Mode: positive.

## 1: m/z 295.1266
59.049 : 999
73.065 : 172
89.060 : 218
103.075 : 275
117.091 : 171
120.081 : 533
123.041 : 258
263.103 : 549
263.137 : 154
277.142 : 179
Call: Low-mass fragments fit 120.081 C8H10N+, 89.060 C4H9O2+, 73.065 C4H9O+, 59.049 C3H7O+. Possible markers: 120.081 (phenylalanine immonium), 89.060 (polyethylene glycol unit). Elutes at 2.8 min.

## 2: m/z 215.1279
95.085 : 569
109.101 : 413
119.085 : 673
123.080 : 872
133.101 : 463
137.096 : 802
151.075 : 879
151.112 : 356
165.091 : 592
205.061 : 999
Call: Precursor loses CH2O2 + H2O to 151.112. Low-mass fragments fit 151.112 C10H15O+, 109.101 C8H13+, 95.085 C7H11+. Elutes at 2.9 min.

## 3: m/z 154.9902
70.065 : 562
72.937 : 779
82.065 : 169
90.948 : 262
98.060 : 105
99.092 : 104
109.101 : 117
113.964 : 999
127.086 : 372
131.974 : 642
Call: Likely iron adduct ion: FeC4H7N2O+. Estimated probability 0.95. Elutes at 2.7 min.

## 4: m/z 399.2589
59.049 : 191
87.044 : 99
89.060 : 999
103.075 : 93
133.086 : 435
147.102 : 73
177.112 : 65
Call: Ion formula probably C18H39O9+. Estimated probability 0.54. Elutes at 2.7 min.
Candidates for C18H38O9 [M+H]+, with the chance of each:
- CC(O)COC(C)COCCOCCOCCOCCOCCOCCO (in silico), p=6%
- COCCOCCOCCOCCOCCOCCOCCOCCOC, p=6%
- not listed, p=88%
Peaks:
- 59.049: C3H7O+
- 87.044: C4H7O2+
- 89.060: C4H9O2+
- 103.075: C5H11O2+
- 133.086: C6H13O3+
- 147.102: C7H15O3+
- 177.112: C8H17O4+

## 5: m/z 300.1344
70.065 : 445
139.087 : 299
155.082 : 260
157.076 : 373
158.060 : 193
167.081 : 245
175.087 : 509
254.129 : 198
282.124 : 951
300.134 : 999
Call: Tentatively O=C1C2CC3(O)c4ccccc4NC3N2C(=O)C2CCCN12 or a related isomer (C16H17N3O3, [M+H]+). Class: Indoles and derivatives. Estimated probability 0.53. Elutes at 2.7 min.
Candidates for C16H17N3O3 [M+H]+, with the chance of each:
- O=C1C2CC3(O)c4ccccc4NC3N2C(=O)C2CCCN12, p=53%
- not listed, p=47%
Peaks:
- 70.065: C4H8N+
- 139.087: C7H11N2O+
- 155.082: C7H11N2O2+
- 157.076: C10H9N2+
- 158.060: C10H8NO+
- 167.081: C8H11N2O2+
- 175.087: C10H11N2O+
- 254.129: C15H16N3O+
- 282.124: C16H16N3O2+
- 300.134: precursor

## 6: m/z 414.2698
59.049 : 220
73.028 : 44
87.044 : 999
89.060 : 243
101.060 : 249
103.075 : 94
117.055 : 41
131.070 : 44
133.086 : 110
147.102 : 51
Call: Ion C18H40NO9+, likely [M+NH4]+ of C18H36O9; structure open. Estimated probability 0.83. Elutes at 2.9 min.
Candidates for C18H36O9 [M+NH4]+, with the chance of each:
- CCOC(=O)CCOCCOCCOCCOCCOCCOCCOC, p=47%
- CCOCCOCCOCCOCCOCCOCCOCCC(=O)OC, p=7%
- not listed, p=46%
Peaks:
- 59.049: C3H7O+
- 73.028: C3H5O2+
- 87.044: C4H7O2+
- 89.060: C4H9O2+
- 101.060: C5H9O2+
- 103.075: C5H11O2+
- 117.055: C5H9O3+
- 131.070: C6H11O3+
- 133.086: C6H13O3+
- 147.102: C7H15O3+

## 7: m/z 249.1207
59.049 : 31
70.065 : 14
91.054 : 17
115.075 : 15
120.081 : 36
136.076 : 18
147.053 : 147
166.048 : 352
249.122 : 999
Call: Ion C11H18N2NaO3+, likely [M+Na]+ of C11H18N2O3; structure open. Estimated probability 0.72. Elutes at 2.7 min.
Peaks:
- 59.049: C3H7O+
- 70.065: C4H8N+
- 91.054: C7H7+
- 115.075: C6H11O2+
- 120.081: C8H10N+
- 136.076: C8H10NO+
- 147.053: C6H8N2NaO+
- 166.048: C6H9NNaO3+
- 249.122: precursor

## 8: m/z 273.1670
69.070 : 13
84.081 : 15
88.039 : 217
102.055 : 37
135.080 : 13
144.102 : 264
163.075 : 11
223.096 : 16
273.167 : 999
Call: Ion formula probably C12H26NaO5+. Another ion of the same compound would help confirm this. Elutes at 2.8 min.

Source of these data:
Organism: Bacillus stratosphericus
Mass spectrometer: Q Exactive Plus
Preparation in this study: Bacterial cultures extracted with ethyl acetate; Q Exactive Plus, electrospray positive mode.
Run details: extract: ethyl acetate; method: Q Exactive Plus, positive ESI; material: bacterial culture extract from marine coral isolate
Data set: 18 Bacterial Strains 03092020
MassIVE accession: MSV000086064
